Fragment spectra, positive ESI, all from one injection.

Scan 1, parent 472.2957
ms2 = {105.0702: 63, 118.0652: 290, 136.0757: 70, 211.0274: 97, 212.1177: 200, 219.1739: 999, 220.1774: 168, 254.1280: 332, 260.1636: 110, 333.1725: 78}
C30H38N3O2+; most likely C30H37N3O2 as [M+H]+. No structure assigned. Class: Benzene and substituted derivatives. Confidence 0.87. It comes off at 2614 s.
Assigned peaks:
219.1739: C15H23O+
212.1177: C13H14N3+
136.0757: C8H10NO+
118.0652: C8H8N+
105.0702: C8H9+
Possible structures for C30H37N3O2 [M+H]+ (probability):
CC(C)(C)c1cc(CCC(=O)NC(=Nc2ccccc2)Nc2ccccc2)cc(C(C)(C)C)c1O (in silico): 0.19
none of these: 0.81

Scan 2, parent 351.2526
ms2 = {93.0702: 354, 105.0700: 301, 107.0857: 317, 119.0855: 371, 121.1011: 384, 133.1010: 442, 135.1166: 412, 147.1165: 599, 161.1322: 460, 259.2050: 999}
C21H35O4+; most likely C21H34O4 as [M+H]+. No structure assigned. Confidence 0.93. It comes off at 2615 s.
Assigned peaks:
259.2050: C18H27O+ (loss of C3H8O3)
161.1322: C12H17+
147.1165: C11H15+
135.1166: C10H15+
133.1010: C10H13+
121.1011: C9H13+
119.0855: C9H11+
107.0857: C8H11+
105.0700: C8H9+
93.0702: C7H9+

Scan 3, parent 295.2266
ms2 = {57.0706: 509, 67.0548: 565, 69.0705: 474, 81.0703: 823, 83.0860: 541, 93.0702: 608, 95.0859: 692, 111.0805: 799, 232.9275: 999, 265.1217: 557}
Ion formula C18H31O3+; adduct and structure open. Confidence 1.00. It comes off at 2614 s.
Assigned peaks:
111.0805: C7H11O+
95.0859: C7H11+
93.0702: C7H9+
83.0860: C6H11+
81.0703: C6H9+
69.0705: C5H9+
67.0548: C5H7+
57.0706: C4H9+

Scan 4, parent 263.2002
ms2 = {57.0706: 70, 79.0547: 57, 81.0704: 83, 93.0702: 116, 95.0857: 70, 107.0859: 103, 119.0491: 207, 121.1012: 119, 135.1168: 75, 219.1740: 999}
Ion formula probably C17H27O2+. The call may need more than this one scan. Confidence 0.68. It comes off at 2613 s.
Assigned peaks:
219.1740: C15H23O+ (loss of C2H4O)
135.1168: C10H15+
121.1012: C9H13+
119.0491: C8H7O+
107.0859: C8H11+
95.0857: C7H11+
93.0702: C7H9+
81.0704: C6H9+
79.0547: C6H7+
57.0706: C4H9+

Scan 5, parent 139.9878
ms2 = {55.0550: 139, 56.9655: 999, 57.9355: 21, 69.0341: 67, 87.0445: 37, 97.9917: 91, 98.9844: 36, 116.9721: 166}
Reads as inorganic or metal-containing ion. Confidence 0.80. It comes off at 2614 s.

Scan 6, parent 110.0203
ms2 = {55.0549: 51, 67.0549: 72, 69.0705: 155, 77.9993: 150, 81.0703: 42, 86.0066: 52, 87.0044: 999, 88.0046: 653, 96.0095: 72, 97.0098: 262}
Likely magnesium adduct ion: MgC2H4N3O+. This scan alone may not settle the call. Confidence 0.89. It comes off at 2614 s.

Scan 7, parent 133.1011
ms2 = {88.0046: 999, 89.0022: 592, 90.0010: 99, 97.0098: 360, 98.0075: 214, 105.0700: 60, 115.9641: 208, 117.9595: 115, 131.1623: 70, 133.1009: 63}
Ion formula probably C10H13+. May be an in-source fragment. Much of the strong signal is not assigned to this ion. It comes off at 2613 s.

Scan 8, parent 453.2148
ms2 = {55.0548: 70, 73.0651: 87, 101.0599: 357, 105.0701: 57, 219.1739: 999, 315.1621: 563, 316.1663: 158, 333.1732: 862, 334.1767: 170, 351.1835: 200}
Small ions: 105.0701 C8H9+, 101.0599 C5H9O2+, 73.0651 C4H9O+. It comes off at 2612 s.

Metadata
Species: Nelumbo nucifera
Acquired on: Q Exactive
Study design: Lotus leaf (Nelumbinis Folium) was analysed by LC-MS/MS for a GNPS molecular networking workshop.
This injection: material: leaf; method: Q Exactive
Dataset: Workshop molecular network
